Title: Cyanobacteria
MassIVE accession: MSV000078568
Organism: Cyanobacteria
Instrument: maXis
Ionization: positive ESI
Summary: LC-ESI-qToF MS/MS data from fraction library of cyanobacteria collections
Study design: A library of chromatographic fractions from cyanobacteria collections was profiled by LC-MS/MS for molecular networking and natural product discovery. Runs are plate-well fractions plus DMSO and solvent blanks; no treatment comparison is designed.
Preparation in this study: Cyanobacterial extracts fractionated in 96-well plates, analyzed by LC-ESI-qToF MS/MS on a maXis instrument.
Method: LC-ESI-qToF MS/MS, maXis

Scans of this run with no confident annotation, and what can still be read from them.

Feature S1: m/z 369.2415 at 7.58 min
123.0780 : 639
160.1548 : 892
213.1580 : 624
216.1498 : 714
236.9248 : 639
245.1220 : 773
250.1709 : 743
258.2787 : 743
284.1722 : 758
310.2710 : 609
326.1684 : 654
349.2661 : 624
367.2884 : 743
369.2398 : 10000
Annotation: The ion is C22H34NaO3+. A better scan would help confirm this.

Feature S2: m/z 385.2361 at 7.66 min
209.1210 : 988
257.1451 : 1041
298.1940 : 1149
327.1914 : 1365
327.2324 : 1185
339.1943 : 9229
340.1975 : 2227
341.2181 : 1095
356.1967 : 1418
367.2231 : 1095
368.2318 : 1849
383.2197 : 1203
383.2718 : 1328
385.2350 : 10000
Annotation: Tentative composition C22H34NaO4+. A better scan would help confirm this.
Annotated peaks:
  m/z 385.2350 C22H34NaO4+ precursor
  m/z 367.2231 C22H32NaO3+ (H2O lost)
  m/z 339.1943 C20H28NaO3+ (C2H6O lost)

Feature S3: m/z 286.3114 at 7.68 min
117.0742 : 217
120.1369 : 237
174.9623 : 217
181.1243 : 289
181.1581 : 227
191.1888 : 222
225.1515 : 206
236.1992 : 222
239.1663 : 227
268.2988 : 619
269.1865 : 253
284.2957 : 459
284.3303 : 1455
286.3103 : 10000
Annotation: The ion is C18H40NO+. A better scan would help confirm this.

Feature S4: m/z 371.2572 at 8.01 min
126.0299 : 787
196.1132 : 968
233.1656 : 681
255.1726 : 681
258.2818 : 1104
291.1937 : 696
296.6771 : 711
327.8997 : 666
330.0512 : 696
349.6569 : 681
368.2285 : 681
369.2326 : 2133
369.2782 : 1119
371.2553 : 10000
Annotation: Tentative composition C24H35O3+. A better scan would help confirm this.

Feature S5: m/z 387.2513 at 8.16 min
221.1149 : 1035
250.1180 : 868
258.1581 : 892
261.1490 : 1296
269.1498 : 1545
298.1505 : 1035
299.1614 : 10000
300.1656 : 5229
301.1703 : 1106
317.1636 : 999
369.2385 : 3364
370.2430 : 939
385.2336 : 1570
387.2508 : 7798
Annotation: Tentative composition C24H35O4+. A better scan would help confirm this.
Annotated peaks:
  m/z 387.2508 C24H35O4+ precursor
  m/z 369.2385 C24H33O3+ (H2O lost)
  m/z 299.1614 C19H23O3+ (C5H12O lost)
  m/z 261.1490 C16H21O3+
  m/z 221.1149 C13H17O3+

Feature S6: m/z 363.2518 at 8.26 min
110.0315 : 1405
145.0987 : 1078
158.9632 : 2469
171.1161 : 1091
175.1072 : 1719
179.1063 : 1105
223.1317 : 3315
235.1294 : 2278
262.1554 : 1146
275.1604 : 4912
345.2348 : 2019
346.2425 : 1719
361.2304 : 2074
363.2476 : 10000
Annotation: The ion is C20H36NaO4+. A better scan would help confirm this.

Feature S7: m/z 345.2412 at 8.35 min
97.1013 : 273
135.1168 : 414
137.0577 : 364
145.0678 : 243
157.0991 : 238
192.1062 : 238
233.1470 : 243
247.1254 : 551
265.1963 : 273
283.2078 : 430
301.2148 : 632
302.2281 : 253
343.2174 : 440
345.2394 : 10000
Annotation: Tentative composition C20H34NaO3+. Another ion of the same compound would help confirm this.

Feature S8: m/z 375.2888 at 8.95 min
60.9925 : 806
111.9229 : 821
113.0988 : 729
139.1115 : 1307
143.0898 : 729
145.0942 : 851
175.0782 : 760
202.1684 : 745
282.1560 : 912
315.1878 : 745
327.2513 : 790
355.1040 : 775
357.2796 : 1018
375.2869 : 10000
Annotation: Tentative composition C24H39O3+.

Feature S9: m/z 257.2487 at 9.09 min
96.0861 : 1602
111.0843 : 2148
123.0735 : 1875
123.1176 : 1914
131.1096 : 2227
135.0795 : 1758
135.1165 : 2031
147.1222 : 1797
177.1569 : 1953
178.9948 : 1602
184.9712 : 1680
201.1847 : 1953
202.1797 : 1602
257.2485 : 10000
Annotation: Tentative composition C16H33O2+. Some main peaks are unassigned, so the spectrum may be mixed.

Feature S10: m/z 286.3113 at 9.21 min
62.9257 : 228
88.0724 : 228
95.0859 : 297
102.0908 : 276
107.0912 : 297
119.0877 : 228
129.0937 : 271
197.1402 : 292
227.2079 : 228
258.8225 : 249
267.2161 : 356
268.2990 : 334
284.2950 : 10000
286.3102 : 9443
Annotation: Tentative composition C18H40NO+. A better scan would help confirm this.

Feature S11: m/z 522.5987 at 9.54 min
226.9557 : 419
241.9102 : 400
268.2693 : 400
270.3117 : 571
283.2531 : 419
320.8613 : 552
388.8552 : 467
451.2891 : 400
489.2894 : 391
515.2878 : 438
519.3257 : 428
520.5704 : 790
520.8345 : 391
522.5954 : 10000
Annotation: Tentative composition C36H76N+. A better scan would help confirm this.

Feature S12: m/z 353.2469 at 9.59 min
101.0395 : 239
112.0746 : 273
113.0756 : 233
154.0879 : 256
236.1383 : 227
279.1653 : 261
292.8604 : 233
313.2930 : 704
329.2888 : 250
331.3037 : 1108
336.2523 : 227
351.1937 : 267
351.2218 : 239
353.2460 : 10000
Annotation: The ion is C22H34NaO2+. Another ion of the same compound would help confirm this.

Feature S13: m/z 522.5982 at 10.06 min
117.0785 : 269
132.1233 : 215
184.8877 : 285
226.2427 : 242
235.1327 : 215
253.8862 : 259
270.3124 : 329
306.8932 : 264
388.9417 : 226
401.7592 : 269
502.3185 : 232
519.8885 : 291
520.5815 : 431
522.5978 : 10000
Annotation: Tentative composition C36H76N+.

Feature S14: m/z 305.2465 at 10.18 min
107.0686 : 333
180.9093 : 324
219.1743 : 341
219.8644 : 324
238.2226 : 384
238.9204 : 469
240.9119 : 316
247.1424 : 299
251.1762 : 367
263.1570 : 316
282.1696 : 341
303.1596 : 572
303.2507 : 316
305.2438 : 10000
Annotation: Tentative composition C18H34NaO2+. Another ion of the same compound would help confirm this.

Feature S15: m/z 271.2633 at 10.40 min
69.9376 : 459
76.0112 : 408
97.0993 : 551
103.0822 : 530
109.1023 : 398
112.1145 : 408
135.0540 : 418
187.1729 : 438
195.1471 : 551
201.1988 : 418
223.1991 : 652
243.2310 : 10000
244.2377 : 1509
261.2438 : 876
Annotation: Likely formula C17H34O2 ([M+H]+, ion C17H35O2+). Likely class: Fatty Acyls.
Chance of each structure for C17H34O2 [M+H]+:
  Ethyl pentadecanoate, CCCCCCCCCCCCCCC(=O)OCC: 30%
  not listed: 70%
Annotated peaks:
  m/z 243.2310 C15H31O2+ (C2H4 lost)
  m/z 97.0993 C7H13+
